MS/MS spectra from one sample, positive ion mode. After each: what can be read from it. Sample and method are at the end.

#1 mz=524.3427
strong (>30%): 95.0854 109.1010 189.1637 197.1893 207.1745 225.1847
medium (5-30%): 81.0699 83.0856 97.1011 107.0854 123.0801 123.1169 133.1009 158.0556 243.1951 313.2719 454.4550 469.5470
Tentative formulas, best first: C25H50NO10+ (score 0.64, explains 84%). Top candidate: [M+NH4]+ of C25H46O10. Assuming C25H50NO10+: assigned ions: 243.1951 C14H27O3+, 225.1847 C14H25O2+, 207.1745 C14H23O+, 197.1893 C13H25O+, 189.1637 C14H21+, 133.1009 C10H13+, 123.1169 C9H15+, 123.0801 C8H11O+, 109.1010 C8H13+, 107.0854 C8H11+, 97.1011 C7H13+, 95.0854 C7H11+, 83.0856 C6H11+, 81.0699 C6H9+. RT = 335 s

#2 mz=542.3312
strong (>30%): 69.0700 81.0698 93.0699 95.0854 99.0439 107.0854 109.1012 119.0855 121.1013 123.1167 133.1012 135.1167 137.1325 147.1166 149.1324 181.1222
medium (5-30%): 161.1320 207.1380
Tentative formulas, best first: C28H48NO9+ (score 0.79, explains 100%). Assuming C28H48NO9+: fragment formulas: 207.1380 C13H19O2+, 181.1222 C11H17O2+, 161.1320 C12H17+, 149.1324 C11H17+, 147.1166 C11H15+, 137.1325 C10H17+, 135.1167 C10H15+, 133.1012 C10H13+, 123.1167 C9H15+, 121.1013 C9H13+, 119.0855 C9H11+, 109.1012 C8H13+, 107.0854 C8H11+, 99.0439 C5H7O2+, 95.0854 C7H11+, 93.0699 C7H9+, 81.0698 C6H9+, 69.0700 C5H9+. RT = 345 s

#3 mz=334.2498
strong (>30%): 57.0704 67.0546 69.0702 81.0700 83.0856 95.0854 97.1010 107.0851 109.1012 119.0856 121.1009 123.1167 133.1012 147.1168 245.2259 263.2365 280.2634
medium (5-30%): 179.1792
Low-mass fragments fit 147.1168 C11H15+, 133.1012 C10H13+, 123.1167 C9H15+, 121.1009 C9H13+, 119.0856 C9H11+, 109.1012 C8H13+, 107.0851 C8H11+, 97.1010 C7H13+, 95.0854 C7H11+, 83.0856 C6H11+, 81.0700 C6H9+, 69.0702 C5H9+, 67.0546 C5H7+, 57.0704 C4H9+. RT = 387 s

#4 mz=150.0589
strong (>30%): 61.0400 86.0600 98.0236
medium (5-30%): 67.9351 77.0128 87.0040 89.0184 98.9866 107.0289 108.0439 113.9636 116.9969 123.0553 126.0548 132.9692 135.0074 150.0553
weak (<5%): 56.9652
Low-mass fragments fit 86.0600 C4H8NO+. RT = 416 s

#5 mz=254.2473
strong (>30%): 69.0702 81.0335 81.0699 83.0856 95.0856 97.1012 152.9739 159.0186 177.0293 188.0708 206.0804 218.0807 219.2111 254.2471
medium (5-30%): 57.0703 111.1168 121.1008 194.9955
Ion formula C16H32NO+; adduct and structure open. (p = 0.97). RT = 418 s.
Assigned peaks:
- m/z 254.2471 C16H32NO+ precursor
- m/z 219.2111 C16H27+ (loss of H2O + NH3)
- m/z 121.1008 C9H13+
- m/z 111.1168 C8H15+
- m/z 97.1012 C7H13+
- m/z 95.0856 C7H11+
- m/z 83.0856 C6H11+
- m/z 81.0699 C6H9+
- m/z 81.0335 C5H5O+
- m/z 69.0702 C5H9+
- m/z 57.0703 C4H9+

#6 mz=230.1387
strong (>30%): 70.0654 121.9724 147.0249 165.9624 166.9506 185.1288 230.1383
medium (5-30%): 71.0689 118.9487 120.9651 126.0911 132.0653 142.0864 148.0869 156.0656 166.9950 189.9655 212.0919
Best ion formula, uncertain: C11H20NO4+. RT = 423 s

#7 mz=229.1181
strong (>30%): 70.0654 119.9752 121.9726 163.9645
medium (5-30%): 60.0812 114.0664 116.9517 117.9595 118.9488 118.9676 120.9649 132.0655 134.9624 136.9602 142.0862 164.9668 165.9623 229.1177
Ion formula C10H17N2O4+; adduct and structure open. Another ion of the same compound would help confirm this. RT = 542 s

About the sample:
Organism: Homo sapiens
Mass spectrometer: Q Exactive
Method: C18 RP-UHPLC, positive mode, Q Exactive
Material: urine
Clinical group: no diabetes, overweight
Title: IIN - Seed Urine Data
Accession: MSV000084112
